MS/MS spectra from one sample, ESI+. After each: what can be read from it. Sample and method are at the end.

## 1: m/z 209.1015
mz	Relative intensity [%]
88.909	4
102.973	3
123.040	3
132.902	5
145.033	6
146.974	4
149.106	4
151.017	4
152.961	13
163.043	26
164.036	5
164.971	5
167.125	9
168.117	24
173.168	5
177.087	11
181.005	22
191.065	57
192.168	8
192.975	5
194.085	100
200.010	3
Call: Tentative composition C8H17O6+. A better scan would help confirm this. Much of the strong signal is not assigned to this ion. Retention 22.7 min. Energy setting: 35.

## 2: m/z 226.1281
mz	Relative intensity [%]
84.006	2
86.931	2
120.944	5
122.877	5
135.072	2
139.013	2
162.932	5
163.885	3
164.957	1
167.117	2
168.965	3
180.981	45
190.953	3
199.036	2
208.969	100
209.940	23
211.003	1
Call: Tentative composition C8H20NO6+. This ion alone may not settle the call. Much of the strong signal is not assigned to this ion. Retention 22.7 min. Energy setting: 35.

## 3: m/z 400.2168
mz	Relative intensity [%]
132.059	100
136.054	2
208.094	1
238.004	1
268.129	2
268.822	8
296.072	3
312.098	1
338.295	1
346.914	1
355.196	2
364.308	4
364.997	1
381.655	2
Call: Unknown. Retention 22.9 min. Energy setting: 35.

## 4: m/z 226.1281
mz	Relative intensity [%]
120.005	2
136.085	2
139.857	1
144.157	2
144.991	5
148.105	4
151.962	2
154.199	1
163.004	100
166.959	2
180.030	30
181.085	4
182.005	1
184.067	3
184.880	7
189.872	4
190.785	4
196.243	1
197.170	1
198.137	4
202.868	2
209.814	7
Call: Tentative composition C8H20NO6+. This ion alone may not settle the call. Much of the strong signal is not assigned to this ion. Retention 22.9 min. Energy setting: 35.

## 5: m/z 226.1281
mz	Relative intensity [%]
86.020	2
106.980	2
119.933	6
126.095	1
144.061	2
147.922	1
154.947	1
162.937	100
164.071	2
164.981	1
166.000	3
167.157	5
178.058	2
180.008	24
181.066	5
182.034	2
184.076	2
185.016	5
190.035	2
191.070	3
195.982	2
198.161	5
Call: Tentative composition C8H20NO6+. This ion alone may not settle the call. Much of the strong signal is not assigned to this ion. Retention 23.0 min. Energy setting: 35.

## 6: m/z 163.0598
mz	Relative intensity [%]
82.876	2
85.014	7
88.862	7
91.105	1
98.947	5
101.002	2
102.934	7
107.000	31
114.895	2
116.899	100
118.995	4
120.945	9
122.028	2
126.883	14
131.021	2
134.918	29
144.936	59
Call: Tentative composition C6H11O5+. A better scan would help confirm this. Much of the strong signal is not assigned to this ion. The spectrum may be mixed. Retention 23.0 min. Energy setting: 35.

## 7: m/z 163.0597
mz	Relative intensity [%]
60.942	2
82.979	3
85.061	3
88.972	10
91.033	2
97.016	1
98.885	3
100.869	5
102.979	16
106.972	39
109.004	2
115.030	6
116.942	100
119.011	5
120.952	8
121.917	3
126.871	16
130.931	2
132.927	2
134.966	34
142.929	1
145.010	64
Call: Tentative composition C6H11O5+. A better scan would help confirm this. Much of the strong signal is not assigned to this ion. Retention 23.1 min. Energy setting: 35.

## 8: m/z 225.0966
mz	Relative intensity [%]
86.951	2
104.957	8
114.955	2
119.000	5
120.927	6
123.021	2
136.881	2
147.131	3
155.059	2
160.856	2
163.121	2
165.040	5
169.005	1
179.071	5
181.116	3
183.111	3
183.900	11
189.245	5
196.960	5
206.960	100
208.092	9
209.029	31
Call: Likely siloxane background ion. A better scan would help confirm this. Retention 23.2 min. Energy setting: 35.

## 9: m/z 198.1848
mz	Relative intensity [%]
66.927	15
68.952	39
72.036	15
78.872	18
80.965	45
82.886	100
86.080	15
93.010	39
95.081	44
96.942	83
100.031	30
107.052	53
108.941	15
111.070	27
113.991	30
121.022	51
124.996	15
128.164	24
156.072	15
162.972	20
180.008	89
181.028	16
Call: Tentative composition C12H24NO+. Much of the strong signal is not assigned to this ion. The spectrum may be mixed. Retention 23.2 min. Energy setting: 35.

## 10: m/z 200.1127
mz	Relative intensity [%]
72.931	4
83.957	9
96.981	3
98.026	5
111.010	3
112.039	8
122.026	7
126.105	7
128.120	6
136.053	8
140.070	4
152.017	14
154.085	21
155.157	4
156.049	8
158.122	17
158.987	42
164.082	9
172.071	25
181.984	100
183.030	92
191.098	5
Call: Unknown. Retention 23.4 min. Energy setting: 35.

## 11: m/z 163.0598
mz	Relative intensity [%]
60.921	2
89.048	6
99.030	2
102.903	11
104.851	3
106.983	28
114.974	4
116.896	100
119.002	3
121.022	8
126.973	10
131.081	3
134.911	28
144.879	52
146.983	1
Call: Tentative composition C6H11O5+. This ion alone may not settle the call. Much of the strong signal is not assigned to this ion. Retention 23.6 min. Energy setting: 35.

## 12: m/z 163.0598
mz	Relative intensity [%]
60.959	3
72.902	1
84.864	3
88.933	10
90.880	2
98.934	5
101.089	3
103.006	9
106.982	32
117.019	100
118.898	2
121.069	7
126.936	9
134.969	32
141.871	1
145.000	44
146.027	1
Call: Tentative composition C6H11O5+. This ion alone may not settle the call. Much of the strong signal is not assigned to this ion. Retention 23.7 min. Energy setting: 35.

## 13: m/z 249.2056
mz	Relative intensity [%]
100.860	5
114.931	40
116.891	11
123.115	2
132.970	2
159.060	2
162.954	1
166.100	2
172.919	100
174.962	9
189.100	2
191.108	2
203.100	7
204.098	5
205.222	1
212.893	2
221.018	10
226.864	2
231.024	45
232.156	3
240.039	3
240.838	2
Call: Composition C13H29O4+; not identified further. A better scan would help confirm this. Much of the strong signal is not assigned to this ion. Retention 24.2 min. Energy setting: 35.

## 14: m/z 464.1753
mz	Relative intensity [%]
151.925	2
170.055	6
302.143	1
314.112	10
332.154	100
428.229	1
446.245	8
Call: No annotation. Retention 24.4 min. Energy setting: 35.

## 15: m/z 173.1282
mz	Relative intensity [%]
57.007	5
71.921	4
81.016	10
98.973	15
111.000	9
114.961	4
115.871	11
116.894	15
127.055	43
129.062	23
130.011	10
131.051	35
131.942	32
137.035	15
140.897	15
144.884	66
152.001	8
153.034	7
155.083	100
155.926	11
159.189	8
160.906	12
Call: Tentative composition C8H17N2O2+. Much of the strong signal is not assigned to this ion. The spectrum may be mixed. Retention 24.4 min. Energy setting: 35.

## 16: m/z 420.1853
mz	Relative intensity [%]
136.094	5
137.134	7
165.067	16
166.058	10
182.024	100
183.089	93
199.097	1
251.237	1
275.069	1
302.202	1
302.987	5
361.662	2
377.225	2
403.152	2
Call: Not annotated. Retention 24.9 min. Energy setting: 35.

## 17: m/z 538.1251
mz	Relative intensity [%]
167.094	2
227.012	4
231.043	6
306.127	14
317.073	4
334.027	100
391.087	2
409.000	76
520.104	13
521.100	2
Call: No annotation. Retention 25.4 min. Energy setting: 35.

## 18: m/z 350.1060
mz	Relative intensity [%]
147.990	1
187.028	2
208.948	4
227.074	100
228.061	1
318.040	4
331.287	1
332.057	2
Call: Tentative formulas, best first: C17H20NO5S+, score 0.26. Retention 25.6 min. Energy setting: 35.

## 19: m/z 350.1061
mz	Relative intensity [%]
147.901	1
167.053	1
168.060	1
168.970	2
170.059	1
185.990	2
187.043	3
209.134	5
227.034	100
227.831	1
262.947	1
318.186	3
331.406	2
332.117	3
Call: Tentative formulas, best first: C17H20NO5S+, score 0.16. Retention 25.7 min. Energy setting: 35.

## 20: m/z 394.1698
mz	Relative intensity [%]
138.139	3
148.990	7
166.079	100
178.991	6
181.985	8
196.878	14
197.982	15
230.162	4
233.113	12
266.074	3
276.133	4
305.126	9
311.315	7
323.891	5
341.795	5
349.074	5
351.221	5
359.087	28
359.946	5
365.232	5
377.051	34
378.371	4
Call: Tentative composition C16H28NO10+. A better scan would help confirm this. Much of the strong signal is not assigned to this ion. Retention 26.0 min. Energy setting: 35.

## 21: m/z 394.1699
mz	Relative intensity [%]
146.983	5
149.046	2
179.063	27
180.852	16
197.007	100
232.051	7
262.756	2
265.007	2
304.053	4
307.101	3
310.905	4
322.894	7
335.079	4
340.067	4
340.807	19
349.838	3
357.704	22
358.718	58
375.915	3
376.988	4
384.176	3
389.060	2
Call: Tentative composition C16H28NO10+. A better scan would help confirm this. Retention 26.0 min. Energy setting: 35.

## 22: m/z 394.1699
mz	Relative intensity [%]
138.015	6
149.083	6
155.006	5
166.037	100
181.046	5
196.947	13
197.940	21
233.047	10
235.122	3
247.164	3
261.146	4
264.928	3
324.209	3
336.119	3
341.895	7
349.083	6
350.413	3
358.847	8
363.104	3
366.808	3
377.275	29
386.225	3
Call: Tentative composition C16H28NO10+. A better scan would help confirm this. Much of the strong signal is not assigned to this ion. Retention 26.1 min. Energy setting: 35.

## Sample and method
Listed for the study as a whole: Petroselinum crispum, blank sample
Instrument: LTQ-FT (Thermo Fisher Scientific)
Sample metadata: treatment: greenhouse grown, 34S labeled; organism: Petroselinum crispum; tissue: shoot
Data set: LC-MS analysis of parsley
Accession: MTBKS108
